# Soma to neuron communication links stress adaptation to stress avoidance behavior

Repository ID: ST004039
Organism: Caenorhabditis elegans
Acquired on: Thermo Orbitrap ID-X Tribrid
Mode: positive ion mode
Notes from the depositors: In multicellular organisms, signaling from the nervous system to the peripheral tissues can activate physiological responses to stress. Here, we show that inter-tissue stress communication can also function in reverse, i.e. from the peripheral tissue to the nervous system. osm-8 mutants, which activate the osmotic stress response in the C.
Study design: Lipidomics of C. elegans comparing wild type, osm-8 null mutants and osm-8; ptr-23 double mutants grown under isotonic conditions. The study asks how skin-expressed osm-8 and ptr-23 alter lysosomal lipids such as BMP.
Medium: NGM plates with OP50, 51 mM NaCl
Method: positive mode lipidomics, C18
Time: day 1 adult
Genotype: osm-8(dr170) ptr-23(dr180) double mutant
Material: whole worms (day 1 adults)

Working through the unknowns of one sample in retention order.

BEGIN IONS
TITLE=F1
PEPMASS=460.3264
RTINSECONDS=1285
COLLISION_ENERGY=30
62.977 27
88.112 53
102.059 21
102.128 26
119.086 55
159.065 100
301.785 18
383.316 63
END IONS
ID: Fragments with one fitting formula: 159.065 C7H11O4+, 102.128 C6H16N+, 88.112 C5H14N+. Formula: undetermined. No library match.

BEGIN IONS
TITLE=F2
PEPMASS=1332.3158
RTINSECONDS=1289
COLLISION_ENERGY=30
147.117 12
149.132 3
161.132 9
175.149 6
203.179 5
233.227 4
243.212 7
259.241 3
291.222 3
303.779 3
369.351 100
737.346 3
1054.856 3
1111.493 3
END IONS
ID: Fragments with one fitting formula: 161.132 C12H17+, 147.117 C11H15+. Formula: undetermined. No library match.

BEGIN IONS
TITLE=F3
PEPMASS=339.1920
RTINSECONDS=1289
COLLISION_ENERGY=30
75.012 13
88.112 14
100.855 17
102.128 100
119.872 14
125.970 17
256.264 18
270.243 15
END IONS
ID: Fragments with one fitting formula: 102.128 C6H16N+, 88.112 C5H14N+. Candidate ion formulas, none certain: C18H31N2S2+ (37% of fragment height); C17H27N2O5+ (37% of fragment height). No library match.
